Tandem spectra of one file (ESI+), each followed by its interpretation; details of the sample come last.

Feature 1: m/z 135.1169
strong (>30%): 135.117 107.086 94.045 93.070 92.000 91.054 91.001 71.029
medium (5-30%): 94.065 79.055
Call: The ion is C10H15+. Retention time: 4.7 min.

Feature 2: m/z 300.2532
strong (>30%): 144.102 [C7H14NO2+ loss of C10H20O] 88.039 [C3H6NO2+]
medium (5-30%): 58.066 [C3H8N+]
weak (<5%): 195.958 151.163 140.143 84.960 81.070
Call: Tentative composition C17H34NO3+. This scan alone may not settle the call. Retention time: 4.7 min.

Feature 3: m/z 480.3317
strong (>30%): 480.331 [C27H46NO6+ precursor] 316.263 [C21H34NO+ loss of C6H12O5]
weak (<5%): 378.773 334.273 [C21H36NO2+ loss of C6H10O4] 317.267 288.268 [C20H34N+ loss of C7H12O6]
Call: Tentative composition C27H46NO6+. This scan alone may not settle the call. Retention time: 4.7 min.

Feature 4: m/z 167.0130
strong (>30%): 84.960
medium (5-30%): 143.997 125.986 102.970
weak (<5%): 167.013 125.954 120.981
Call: Likely inorganic or metal-containing ion. Retention time: 4.7 min.

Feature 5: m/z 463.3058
strong (>30%): 285.185 [C19H25O2+ loss of C8H18O4] 267.174
medium (5-30%): 445.293 409.243 388.247 249.164 [C19H21+] 234.902
Call: Tentative composition C27H43O6+. This scan alone may not settle the call. Retention time: 4.8 min.

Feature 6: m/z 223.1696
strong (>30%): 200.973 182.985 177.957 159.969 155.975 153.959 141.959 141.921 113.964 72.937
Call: Tentative composition C14H23O2+. Much of the strong signal is not assigned to this ion. Retention time: 4.8 min.

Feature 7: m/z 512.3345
strong (>30%): 184.073 [C5H15NO4P+] 104.107 [C5H14NO+]
medium (5-30%): 512.335 [C24H51NO8P+ precursor] 494.322 [C24H49NO7P+ loss of H2O] 125.000 [C2H6O4P+] 86.097 [C5H12N+] 60.081 [C3H10N+]
Call: Tentatively the lipid LPC 16:0;O (C24H50NO8P, [M+H]+). Retention time: 4.8 min.

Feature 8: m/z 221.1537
strong (>30%): 221.154 [C14H21O2+ precursor] 193.159 [C13H21O+ loss of CO] 175.148 [C13H19+ loss of CH2O2] 157.935 139.924 119.086 [C9H11+ loss of C5H10O2] 105.070 [C8H9+ loss of C6H12O2]
medium (5-30%): 180.951 151.076 [C9H11O2+ loss of C5H10] 133.101 [C10H13+ loss of C4H8O2]
Call: The ion is C14H21O2+. Retention time: 4.8 min.

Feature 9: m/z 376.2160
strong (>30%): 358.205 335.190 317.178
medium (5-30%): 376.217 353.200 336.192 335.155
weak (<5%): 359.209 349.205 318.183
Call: Neutral losses: H2O to 358.205. Retention time: 4.8 min.

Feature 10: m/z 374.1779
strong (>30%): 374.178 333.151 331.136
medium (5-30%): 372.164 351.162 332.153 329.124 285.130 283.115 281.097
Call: Likely metal adduct ion. Retention time: 4.8 min.

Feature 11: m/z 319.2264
strong (>30%): 319.229 [C20H31O3+ precursor] 302.248 301.216 [C20H29O2+ loss of H2O]
medium (5-30%): 149.096 [C10H13O+ loss of C10H18O2] 133.101 [C10H13+ loss of C10H18O3] 121.101 [C9H13+ loss of C11H18O3] 93.070 [C7H9+] 91.054 [C7H7+] 81.070 [C6H9+] 67.055 [C5H7+]
Call: The ion is C20H31O3+. Retention time: 4.8 min.

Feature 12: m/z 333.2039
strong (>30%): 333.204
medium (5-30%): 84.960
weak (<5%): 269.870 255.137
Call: Tentative composition C18H30NaO4+. This ion alone may not settle the call. Retention time: 4.8 min.

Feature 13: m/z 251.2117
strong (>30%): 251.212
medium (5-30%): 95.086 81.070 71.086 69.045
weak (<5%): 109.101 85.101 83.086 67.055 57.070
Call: Formula candidates: C15H27N2O+ 0.68. Top candidate: [M+H]+ of C15H26N2O. If C15H27N2O+: fragments: 109.101 C8H13+, 95.086 C7H11+, 85.101 C6H13+, 83.086 C6H11+, 81.070 C6H9+, 71.086 C5H11+, 69.045 C3H5N2+, 67.055 C5H7+, 57.070 C4H9+. Retention time: 4.8 min.

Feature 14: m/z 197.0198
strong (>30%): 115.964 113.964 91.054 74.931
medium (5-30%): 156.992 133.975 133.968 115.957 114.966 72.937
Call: Likely inorganic or metal-containing ion. Retention time: 4.9 min.

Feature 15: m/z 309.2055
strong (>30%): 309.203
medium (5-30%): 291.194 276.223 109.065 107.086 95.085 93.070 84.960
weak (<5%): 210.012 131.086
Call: Fragments with one fitting formula: 131.086 C10H11+, 109.065 C7H9O+, 107.086 C8H11+, 95.085 C7H11+, 93.070 C7H9+. Retention time: 4.9 min.

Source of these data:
Species: Mus musculus
MS platform: Q Exactive
Sample: material: serum; method: C18 reverse phase, positive mode, Q Exactive; extract: methanol-water (4:1); treatment: sleep deprivation; strain: C57BL/6N
Data set: ONR Primary - plasma
Tags: sleep, GNPS, plasma, metabolomics
